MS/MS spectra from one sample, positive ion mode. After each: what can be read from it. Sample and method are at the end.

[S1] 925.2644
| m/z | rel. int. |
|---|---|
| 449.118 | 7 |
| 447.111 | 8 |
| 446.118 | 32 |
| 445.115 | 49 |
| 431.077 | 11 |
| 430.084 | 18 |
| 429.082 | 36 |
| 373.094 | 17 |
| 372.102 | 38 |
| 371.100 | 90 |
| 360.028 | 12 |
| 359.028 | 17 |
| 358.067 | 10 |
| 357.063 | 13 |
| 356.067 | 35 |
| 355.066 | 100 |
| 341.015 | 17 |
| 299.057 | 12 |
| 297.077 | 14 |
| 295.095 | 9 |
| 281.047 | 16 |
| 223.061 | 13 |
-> Reads as siloxane background ion. tR 654 s.

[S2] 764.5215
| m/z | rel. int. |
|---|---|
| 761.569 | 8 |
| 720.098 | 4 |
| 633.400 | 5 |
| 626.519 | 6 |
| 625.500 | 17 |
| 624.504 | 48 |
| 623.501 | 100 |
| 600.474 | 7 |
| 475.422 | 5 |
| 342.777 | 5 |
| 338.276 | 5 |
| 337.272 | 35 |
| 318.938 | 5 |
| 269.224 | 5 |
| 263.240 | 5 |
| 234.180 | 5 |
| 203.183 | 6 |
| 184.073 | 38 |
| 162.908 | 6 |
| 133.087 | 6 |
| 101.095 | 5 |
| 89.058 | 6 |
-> Composition C43H75NO8P+; not identified further. This scan alone may not settle the call. tR 595 s.

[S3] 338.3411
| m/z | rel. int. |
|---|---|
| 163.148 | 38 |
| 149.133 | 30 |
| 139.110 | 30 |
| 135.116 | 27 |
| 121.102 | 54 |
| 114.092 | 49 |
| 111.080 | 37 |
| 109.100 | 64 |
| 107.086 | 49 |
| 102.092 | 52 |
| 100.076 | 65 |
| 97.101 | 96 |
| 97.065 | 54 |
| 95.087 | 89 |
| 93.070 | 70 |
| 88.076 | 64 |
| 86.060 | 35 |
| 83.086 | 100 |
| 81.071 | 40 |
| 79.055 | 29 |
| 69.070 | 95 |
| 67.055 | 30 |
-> C22H44NO+; most likely C22H43NO as [M+H]+. No structure assigned. Likely class: Fatty Acyls. tR 586 s.
Peak assignments: 67.055 C5H7+; 69.070 C5H9+; 79.055 C6H7+; 81.071 C6H9+; 83.086 C6H11+; 86.060 C4H8NO+; 88.076 C4H10NO+; 93.070 C7H9+; 95.087 C7H11+; 97.065 C6H9O+; 97.101 C7H13+; 100.076 C5H10NO+; 102.092 C5H12NO+; 107.086 C8H11+; 111.080 C7H11O+; 114.092 C6H12NO+; 121.102 C9H13+; 149.133 C11H17+

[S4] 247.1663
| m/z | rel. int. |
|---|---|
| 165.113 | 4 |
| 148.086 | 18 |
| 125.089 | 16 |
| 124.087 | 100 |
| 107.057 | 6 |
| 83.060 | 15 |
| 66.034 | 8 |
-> Tentative composition C12H19N6+. tR 588 s.
Peak assignments: 66.034 C4H4N+; 83.060 C4H7N2+; 124.087 C6H10N3+

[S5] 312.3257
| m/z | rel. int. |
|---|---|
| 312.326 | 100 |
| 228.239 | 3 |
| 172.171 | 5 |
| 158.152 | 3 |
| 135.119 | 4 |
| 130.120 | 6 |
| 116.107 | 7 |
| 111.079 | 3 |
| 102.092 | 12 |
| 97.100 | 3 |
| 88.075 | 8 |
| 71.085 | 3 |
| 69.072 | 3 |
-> C20H42NO+; most likely C20H41NO as [M+H]+. No structure assigned. Likely class: Fatty Acyls. This scan alone may not settle the call. tR 550 s.
Peak assignments: 71.085 C5H11+; 88.075 C4H10NO+; 102.092 C5H12NO+; 116.107 C6H14NO+; 312.326 C20H42NO+ (precursor)
Candidates for C20H41NO [M+H]+, with the chance of each: Icosanamide, CCCCCCCCCCCCCCCCCCCC(N)=O 42%; not listed 58%

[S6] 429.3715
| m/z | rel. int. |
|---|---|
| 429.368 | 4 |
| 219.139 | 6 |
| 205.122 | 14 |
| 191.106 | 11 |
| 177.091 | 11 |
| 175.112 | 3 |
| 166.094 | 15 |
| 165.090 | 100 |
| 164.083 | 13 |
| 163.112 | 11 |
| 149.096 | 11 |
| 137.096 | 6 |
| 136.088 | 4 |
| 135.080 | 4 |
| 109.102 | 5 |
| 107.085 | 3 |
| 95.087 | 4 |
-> Composition C29H49O2+; not identified further. This scan alone may not settle the call. tR 633 s.

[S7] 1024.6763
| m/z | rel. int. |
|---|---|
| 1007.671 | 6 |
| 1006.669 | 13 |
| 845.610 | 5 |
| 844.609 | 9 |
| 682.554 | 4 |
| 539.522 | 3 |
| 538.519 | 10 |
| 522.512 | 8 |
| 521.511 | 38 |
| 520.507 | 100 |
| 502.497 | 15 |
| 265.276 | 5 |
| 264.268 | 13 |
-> Composition C52H98NO18+; not identified further. Much of the strong signal is not assigned to this ion. tR 552 s.

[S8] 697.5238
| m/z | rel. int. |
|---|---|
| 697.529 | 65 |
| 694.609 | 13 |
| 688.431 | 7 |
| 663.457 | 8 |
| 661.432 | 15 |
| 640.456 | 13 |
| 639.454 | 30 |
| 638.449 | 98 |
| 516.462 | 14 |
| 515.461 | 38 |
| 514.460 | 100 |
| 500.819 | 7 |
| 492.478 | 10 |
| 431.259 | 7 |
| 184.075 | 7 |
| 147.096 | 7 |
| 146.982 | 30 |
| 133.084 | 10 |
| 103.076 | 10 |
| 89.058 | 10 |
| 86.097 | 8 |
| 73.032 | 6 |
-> C37H75N2NaO6P+; most likely C37H75N2O6P as [M+Na]+. No structure assigned. tR 550 s.

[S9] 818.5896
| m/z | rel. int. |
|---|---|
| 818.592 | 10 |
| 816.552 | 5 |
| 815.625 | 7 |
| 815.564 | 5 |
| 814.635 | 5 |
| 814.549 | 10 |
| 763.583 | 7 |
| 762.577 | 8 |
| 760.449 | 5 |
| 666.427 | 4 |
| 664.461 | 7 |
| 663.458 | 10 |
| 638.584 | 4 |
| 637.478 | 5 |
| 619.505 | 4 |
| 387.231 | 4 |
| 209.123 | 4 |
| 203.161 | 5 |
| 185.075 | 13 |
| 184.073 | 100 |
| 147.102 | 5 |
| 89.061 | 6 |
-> Tentative composition C44H85NO10P+. tR 560 s.
Peak assignments: 147.102 C7H15O3+; 184.073 C9H12O4+•; 387.231 C20H36O5P+; 818.592 C44H85NO10P+ (precursor)

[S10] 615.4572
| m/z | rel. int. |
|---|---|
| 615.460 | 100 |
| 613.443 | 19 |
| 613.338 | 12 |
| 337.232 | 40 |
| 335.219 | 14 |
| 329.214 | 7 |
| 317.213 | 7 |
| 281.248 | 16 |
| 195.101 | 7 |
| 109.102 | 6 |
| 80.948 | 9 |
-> Tentative composition C36H64NaO6+. tR 530 s.

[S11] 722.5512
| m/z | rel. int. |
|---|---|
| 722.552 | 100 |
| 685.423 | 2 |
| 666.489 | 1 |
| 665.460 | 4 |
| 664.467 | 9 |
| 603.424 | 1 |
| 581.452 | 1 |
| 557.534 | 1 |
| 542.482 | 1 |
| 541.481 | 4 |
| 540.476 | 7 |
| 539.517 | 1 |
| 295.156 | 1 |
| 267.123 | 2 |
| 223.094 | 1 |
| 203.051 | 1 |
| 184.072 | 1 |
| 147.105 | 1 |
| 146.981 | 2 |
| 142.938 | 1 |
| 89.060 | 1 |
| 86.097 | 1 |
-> Composition C40H77NNaO8+; not identified further. Another ion of the same compound would help confirm this. tR 591 s.

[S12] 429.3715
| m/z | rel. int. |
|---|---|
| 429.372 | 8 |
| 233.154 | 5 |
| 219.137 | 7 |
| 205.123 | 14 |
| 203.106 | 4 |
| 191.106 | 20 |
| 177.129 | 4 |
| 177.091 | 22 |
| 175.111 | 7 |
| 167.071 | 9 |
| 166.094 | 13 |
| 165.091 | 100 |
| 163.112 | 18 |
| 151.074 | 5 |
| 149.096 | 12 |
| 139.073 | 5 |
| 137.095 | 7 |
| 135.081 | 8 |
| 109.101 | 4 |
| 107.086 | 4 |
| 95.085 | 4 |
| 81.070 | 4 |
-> Composition C29H49O2+; not identified further. This scan alone may not settle the call. tR 608 s.
Peak assignments: 81.070 C6H9+; 95.085 C7H11+; 107.086 C8H11+; 109.101 C8H13+; 135.081 C9H11O+; 149.096 C10H13O+; 163.112 C11H15O+; 165.091 C10H13O2+; 177.091 C11H13O2+; 177.129 C12H17O+; 205.123 C13H17O2+; 233.154 C15H21O2+; 429.372 C29H49O2+ (precursor)
Candidates for C29H48O2 [M+H]+, with the chance of each: Cc1c(C)c2c(c(C)c1O)CCC(C)(C=CCC(C)CCCC(C)CCCC(C)C)O2 23%; not listed 77%

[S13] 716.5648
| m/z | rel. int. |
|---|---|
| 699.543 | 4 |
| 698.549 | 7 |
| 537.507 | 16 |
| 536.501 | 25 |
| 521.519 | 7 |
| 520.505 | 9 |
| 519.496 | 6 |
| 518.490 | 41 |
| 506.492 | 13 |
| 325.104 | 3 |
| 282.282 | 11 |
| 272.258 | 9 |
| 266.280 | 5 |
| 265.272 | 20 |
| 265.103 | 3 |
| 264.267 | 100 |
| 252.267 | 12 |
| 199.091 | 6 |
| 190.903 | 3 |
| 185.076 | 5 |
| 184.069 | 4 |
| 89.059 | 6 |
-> Composition C40H78NO9+; not identified further. This scan alone may not settle the call. tR 580 s.

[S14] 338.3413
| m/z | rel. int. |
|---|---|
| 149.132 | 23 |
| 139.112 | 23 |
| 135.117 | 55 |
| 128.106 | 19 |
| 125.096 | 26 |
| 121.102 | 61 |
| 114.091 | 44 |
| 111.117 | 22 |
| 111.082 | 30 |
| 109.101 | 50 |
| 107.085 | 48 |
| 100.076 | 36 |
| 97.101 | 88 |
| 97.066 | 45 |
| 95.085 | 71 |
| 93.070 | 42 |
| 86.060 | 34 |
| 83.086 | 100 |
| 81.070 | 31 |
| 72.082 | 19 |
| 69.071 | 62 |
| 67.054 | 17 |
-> C22H44NO+; most likely C22H43NO as [M+H]+. No structure assigned. Likely class: Fatty Acyls. tR 616 s.
Peak assignments: 67.054 C5H7+; 69.071 C5H9+; 81.070 C6H9+; 83.086 C6H11+; 86.060 C4H8NO+; 93.070 C7H9+; 95.085 C7H11+; 97.066 C6H9O+; 97.101 C7H13+; 100.076 C5H10NO+; 107.085 C8H11+; 109.101 C8H13+; 111.082 C7H11O+; 111.117 C8H15+; 114.091 C6H12NO+; 121.102 C9H13+; 125.096 C8H13O+; 135.117 C10H15+; 139.112 C9H15O+; 149.132 C11H17+

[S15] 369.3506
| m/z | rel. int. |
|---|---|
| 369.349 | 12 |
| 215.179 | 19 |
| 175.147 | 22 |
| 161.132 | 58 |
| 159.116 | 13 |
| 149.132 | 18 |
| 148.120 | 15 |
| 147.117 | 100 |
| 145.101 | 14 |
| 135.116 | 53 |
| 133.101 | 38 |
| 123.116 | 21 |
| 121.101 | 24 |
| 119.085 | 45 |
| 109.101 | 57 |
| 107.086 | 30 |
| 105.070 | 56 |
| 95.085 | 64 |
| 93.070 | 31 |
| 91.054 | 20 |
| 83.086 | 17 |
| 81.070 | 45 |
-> Tentatively 5beta-cholestane-3alpha,7alpha-diol, CC(C)CCCC(C)C1CCC2C3C(O)CC4CC(O)CCC4(C)C3CCC12C or a related isomer (C27H48O2, [M+H-2H2O]+). tR 630 s.
Peak assignments: 81.070 C6H9+; 83.086 C6H11+; 91.054 C7H7+; 93.070 C7H9+; 95.085 C7H11+; 105.070 C8H9+; 107.086 C8H11+; 109.101 C8H13+; 119.085 C9H11+; 123.116 C9H15+; 133.101 C10H13+; 145.101 C11H13+; 147.117 C11H15+; 149.132 C11H17+; 159.116 C12H15+; 369.349 C27H45+ (precursor)
Candidates for C27H48O2 [M+H-2H2O]+, with the chance of each: 5-beta-cholestan-3-beta,6-beta-diol, CC(C)CCCC(C)C1CCC2C3CC(O)C4CC(O)CCC4(C)C3CCC12C 13%; CC(C)CCCC(C)C1CCC2C3CCC4CC(O)CC(O)C4(C)C3CCC12C 6%; 5beta-cholestane-3alpha,7alpha-diol, CC(C)CCCC(C)C1CCC2C3C(O)CC4CC(O)CCC4(C)C3CCC12C 5%; 5alpha-Hydroxycholesterol, CC(C)CCCC(C)C1CCC2C3CCC4(O)CC(O)CCC4(C)C3CCC12C 5%; not listed 71%

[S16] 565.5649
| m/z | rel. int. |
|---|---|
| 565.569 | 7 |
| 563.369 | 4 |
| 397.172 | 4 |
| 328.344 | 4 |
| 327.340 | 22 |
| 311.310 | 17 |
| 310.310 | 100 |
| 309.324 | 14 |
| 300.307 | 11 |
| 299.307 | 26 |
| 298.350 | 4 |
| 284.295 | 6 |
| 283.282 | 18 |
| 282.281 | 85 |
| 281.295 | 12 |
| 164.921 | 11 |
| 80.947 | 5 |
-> Composition C36H73N2O2+; not identified further. This scan alone may not settle the call. tR 583 s.

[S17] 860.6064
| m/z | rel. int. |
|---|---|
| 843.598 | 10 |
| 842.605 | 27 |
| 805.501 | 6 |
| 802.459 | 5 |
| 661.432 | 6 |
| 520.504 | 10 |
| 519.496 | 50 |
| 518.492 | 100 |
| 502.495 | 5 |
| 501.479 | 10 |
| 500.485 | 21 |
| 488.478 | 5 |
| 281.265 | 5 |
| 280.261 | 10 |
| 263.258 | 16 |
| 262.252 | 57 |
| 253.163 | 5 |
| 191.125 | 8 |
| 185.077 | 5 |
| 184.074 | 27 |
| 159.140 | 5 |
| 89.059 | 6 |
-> Composition C46H86NO13+; not identified further. This scan alone may not settle the call. tR 542 s.

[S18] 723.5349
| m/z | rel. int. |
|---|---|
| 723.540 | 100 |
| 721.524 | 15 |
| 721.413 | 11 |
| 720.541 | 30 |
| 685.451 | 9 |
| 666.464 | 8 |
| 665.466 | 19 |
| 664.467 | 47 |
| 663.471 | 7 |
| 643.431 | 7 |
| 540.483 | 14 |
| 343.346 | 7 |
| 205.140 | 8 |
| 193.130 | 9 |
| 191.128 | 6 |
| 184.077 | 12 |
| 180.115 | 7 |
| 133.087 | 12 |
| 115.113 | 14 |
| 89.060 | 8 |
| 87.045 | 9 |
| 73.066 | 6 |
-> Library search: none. No formula scored well. Precursor loses C3H9N to 664.467. By mass alone: 133.087 C6H13O3+, 115.113 C7H15O+, 89.060 C4H9O2+. Often a marker: 133.087 (polyethylene glycol unit), 89.060 (polyethylene glycol unit); isomers are possible. tR 564 s.

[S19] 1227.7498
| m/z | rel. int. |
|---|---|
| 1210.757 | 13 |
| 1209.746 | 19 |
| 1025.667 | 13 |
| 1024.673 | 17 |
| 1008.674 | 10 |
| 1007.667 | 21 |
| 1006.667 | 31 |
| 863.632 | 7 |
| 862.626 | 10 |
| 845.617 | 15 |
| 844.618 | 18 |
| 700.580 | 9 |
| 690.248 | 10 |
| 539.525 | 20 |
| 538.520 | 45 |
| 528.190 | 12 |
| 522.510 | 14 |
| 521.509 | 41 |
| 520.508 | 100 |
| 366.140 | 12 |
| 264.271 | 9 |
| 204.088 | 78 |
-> Composition C60H111N2O23+; not identified further. tR 536 s.

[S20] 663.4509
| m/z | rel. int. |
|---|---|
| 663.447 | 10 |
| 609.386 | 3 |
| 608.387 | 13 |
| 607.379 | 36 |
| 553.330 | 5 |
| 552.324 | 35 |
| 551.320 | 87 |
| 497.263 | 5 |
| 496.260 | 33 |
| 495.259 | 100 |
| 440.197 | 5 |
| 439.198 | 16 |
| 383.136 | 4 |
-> Tentative composition C42H64O4P+. Much of the strong signal is not assigned to this ion. tR 675 s.

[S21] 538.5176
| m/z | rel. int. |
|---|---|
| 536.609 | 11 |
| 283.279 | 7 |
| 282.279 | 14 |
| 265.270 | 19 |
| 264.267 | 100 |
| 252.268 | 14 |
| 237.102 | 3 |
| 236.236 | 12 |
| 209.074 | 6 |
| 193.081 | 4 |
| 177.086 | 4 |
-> Composition C34H68NO3+; not identified further. This scan alone may not settle the call. tR 648 s.

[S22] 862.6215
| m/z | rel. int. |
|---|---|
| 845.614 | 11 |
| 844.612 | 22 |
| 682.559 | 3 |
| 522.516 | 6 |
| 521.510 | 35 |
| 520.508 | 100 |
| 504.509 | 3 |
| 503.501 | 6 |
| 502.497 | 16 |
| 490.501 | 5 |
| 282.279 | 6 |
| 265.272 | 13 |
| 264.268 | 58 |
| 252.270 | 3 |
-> Composition C46H88NO13+; not identified further. This scan alone may not settle the call. tR 568 s.

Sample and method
Sample origin: Homo sapiens
Acquired on: maXis
Material: blood serum
Clinical group: inflammatory bowel disease
Title: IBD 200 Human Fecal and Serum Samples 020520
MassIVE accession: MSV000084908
